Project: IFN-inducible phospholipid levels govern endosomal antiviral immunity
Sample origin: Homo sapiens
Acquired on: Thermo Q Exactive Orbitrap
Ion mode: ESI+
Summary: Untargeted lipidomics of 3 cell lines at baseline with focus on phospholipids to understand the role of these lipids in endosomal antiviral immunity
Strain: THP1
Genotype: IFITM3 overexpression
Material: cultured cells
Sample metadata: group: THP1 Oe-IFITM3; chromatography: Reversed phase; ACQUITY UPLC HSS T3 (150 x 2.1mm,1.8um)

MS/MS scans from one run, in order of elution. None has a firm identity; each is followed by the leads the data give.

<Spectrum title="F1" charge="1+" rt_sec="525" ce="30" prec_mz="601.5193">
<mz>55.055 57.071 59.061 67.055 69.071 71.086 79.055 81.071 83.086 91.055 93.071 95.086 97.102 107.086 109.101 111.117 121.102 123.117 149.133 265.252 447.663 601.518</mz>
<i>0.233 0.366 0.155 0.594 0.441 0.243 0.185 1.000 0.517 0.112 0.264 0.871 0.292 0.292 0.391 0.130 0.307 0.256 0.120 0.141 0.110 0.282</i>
<ion>"C4H7+" "C4H9+" "" "C5H7+" "C5H9+" "C5H11+" "C6H7+" "C6H9+" "C6H11+" "C7H7+" "C7H9+" "C7H11+" "C7H13+" "C8H11+" "C8H13+" "C8H15+" "C9H13+" "C9H15+" "C11H17+" "" "" "precursor"</ion>
</Spectrum>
Ion C39H69O4+, likely [M+H-H2O]+ of C39H70O5; structure open. Likely class: Glycerolipids. (p = 0.90)

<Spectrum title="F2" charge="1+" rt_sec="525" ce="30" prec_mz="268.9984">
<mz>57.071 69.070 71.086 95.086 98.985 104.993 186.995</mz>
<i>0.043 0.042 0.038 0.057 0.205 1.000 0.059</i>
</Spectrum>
Reads as salt cluster ion (C6H9O6Na4+). (p = 0.97)

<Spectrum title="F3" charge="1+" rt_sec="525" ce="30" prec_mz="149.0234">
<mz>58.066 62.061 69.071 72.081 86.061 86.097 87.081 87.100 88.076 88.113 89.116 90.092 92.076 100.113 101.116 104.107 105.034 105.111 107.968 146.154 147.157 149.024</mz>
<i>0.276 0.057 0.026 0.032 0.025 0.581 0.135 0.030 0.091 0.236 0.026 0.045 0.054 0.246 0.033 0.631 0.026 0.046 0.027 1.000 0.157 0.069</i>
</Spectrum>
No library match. No confident formula.

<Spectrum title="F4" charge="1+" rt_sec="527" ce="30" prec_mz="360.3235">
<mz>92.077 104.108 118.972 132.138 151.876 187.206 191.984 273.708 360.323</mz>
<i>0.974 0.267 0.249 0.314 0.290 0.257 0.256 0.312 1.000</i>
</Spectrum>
Ion formula C22H43NNaO+; adduct and structure open. Another ion of the same compound would help confirm this.

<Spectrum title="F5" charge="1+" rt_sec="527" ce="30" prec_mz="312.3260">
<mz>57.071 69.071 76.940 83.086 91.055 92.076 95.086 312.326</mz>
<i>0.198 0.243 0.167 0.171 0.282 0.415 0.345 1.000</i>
<ion>"C4H9+" "C5H9+" "" "C6H11+" "" "" "C7H11+" "precursor"</ion>
</Spectrum>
Best ion formula, uncertain: C20H42NO+. (p = 0.68)

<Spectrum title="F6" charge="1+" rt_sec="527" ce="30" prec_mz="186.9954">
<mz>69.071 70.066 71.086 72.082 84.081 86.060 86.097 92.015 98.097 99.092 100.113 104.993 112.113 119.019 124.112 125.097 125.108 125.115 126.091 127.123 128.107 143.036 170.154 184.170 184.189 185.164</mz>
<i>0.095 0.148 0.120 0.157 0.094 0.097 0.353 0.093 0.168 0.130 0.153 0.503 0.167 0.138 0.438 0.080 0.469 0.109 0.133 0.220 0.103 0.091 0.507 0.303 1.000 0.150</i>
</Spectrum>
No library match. No confident formula.

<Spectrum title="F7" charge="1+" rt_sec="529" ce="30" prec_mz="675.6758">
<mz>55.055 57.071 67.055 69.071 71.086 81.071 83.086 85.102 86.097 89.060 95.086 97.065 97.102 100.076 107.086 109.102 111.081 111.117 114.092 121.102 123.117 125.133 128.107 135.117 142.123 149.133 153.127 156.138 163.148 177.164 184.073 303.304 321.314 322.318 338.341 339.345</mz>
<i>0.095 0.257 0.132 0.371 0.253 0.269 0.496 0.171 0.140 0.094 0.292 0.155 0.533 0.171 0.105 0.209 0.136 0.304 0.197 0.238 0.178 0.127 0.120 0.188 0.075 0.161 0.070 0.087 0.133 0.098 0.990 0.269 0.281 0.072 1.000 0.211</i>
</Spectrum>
Possibly a dimer of the ion at 338.341. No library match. No confident formula. Fragments with one fitting formula: 163.148 C12H19+, 149.133 C11H17+, 128.107 C7H14NO+, 125.133 C9H17+, 123.117 C9H15+, 121.102 C9H13+, 114.092 C6H12NO+, 111.117 C8H15+, 111.081 C7H11O+, 109.102 C8H13+, 107.086 C8H11+, 100.076 C5H10NO+, 97.102 C7H13+, 97.065 C6H9O+, 95.086 C7H11+, 89.060 C4H9O2+, 86.097 C5H12N+, 85.102 C6H13+, 83.086 C6H11+, 81.071 C6H9+, 69.071 C5H9+.

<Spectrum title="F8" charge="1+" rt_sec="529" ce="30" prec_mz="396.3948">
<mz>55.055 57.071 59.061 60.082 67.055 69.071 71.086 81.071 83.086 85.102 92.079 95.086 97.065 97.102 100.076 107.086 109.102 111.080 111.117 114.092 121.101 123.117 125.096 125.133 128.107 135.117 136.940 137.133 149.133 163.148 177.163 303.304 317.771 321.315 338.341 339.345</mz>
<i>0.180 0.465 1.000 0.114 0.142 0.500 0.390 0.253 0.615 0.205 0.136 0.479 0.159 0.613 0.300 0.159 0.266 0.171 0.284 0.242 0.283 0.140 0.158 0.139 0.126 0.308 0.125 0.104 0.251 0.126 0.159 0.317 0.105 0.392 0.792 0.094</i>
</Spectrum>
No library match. No confident formula. Fragments with one fitting formula: 149.133 C11H17+, 137.133 C10H17+, 125.133 C9H17+, 125.096 C8H13O+, 123.117 C9H15+, 121.101 C9H13+, 114.092 C6H12NO+, 111.117 C8H15+, 111.080 C7H11O+, 109.102 C8H13+, 107.086 C8H11+, 100.076 C5H10NO+, 97.102 C7H13+, 97.065 C6H9O+, 95.086 C7H11+, 85.102 C6H13+, 83.086 C6H11+, 81.071 C6H9+, 71.086 C5H11+, 60.082 C3H10N+.

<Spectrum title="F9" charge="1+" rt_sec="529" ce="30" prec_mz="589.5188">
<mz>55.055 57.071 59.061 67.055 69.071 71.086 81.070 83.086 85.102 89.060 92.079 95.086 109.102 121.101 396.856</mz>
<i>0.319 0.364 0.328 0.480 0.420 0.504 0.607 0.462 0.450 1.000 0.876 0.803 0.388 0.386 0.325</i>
<ion>"C4H7+" "C4H9+" "" "C5H7+" "C5H9+" "C5H11+" "C6H9+" "C6H11+" "C6H13+" "" "" "C7H11+" "C8H13+" "C9H13+" ""</ion>
</Spectrum>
Best ion formula, uncertain: C38H69O4+. (p = 0.84)

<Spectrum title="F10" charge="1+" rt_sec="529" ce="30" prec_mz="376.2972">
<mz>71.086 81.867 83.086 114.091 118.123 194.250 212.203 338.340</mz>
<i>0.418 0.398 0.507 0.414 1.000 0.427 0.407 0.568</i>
<ion>"C5H11+" "" "C6H11+" "C6H12NO+" "C6H16NO+" "" "" ""</ion>
</Spectrum>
A weak lead: FA 22:1 amide, C22H43NO, [M+K]+. Another ion of the same compound would help confirm this. (p = 0.87)

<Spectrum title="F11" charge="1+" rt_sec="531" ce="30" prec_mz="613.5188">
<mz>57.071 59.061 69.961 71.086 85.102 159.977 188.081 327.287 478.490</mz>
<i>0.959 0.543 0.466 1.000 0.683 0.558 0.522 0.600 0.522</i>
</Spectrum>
Best ion formula, uncertain: C40H69O4+.

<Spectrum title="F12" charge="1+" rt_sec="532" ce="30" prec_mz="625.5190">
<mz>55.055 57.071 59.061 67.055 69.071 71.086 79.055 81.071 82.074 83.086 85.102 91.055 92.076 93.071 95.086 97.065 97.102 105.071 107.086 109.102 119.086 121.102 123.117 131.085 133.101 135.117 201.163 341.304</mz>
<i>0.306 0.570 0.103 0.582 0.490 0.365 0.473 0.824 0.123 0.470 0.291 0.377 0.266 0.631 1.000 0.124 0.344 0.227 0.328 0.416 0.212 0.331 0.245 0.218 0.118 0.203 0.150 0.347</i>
<ion>"C4H7+" "C4H9+" "" "C5H7+" "C5H9+" "C5H11+" "C6H7+" "C6H9+" "" "C6H11+" "C6H13+" "C7H7+" "" "C7H9+" "C7H11+" "C6H9O+" "C7H13+" "C8H9+" "C8H11+" "C8H13+" "C9H11+" "C9H13+" "C9H15+" "C10H11+" "C10H13+" "C10H15+" "" ""</ion>
</Spectrum>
Ion C41H69O4+, likely [M+H-H2O]+ of C41H70O5; structure open. (p = 0.88)

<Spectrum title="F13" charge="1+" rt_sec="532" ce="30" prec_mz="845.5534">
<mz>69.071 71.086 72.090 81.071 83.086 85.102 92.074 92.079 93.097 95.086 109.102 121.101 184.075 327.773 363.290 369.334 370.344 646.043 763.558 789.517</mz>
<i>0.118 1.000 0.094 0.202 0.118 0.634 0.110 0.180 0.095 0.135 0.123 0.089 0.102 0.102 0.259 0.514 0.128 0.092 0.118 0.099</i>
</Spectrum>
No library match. No confident formula. Fragments with one fitting formula: 121.101 C9H13+, 109.102 C8H13+, 95.086 C7H11+, 85.102 C6H13+, 81.071 C6H9+, 71.086 C5H11+.

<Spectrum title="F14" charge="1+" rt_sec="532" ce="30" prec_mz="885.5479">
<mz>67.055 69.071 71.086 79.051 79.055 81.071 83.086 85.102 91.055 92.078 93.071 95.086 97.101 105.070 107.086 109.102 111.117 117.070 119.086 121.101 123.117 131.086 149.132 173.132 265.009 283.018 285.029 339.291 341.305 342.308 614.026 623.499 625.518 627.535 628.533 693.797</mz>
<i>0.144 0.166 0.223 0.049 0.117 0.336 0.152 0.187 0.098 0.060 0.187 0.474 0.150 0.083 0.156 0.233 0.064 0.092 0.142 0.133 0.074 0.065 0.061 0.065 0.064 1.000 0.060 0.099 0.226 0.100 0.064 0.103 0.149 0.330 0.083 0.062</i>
<ion>"C5H7+" "C5H9+" "C5H11+" "" "C6H7+" "C6H9+" "C6H11+" "C6H13+" "C7H7+" "" "C7H9+" "C7H11+" "C7H13+" "C8H9+" "C8H11+" "C8H13+" "C8H15+" "C9H9+" "C9H11+" "C9H13+" "C9H15+" "C10H11+" "" "" "C6H11NaO8P+" "" "" "C21H39O3+" "" "" "" "" "" "C39H72NaO4+" "" ""</ion>
</Spectrum>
Best ion formula, uncertain: C45H83NaO13P+. (p = 0.80)

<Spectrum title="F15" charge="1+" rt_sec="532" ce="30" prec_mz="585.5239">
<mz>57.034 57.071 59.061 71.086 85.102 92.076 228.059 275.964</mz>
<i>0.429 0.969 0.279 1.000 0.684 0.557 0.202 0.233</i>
<ion>"C3H5O+" "C4H9+" "" "C5H11+" "C6H13+" "" "" ""</ion>
</Spectrum>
Best ion formula, uncertain: C39H69O3+. Another ion of the same compound would help confirm this. (p = 0.63)

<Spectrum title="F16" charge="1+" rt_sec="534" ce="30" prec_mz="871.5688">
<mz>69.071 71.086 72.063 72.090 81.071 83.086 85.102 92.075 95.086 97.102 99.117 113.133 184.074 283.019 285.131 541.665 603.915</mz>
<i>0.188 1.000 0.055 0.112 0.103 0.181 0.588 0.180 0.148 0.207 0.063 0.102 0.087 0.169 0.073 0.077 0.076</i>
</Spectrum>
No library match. No confident formula. Fragments with one fitting formula: 113.133 C8H17+, 99.117 C7H15+, 97.102 C7H13+, 95.086 C7H11+, 85.102 C6H13+, 83.086 C6H11+, 81.071 C6H9+, 71.086 C5H11+, 69.071 C5H9+.
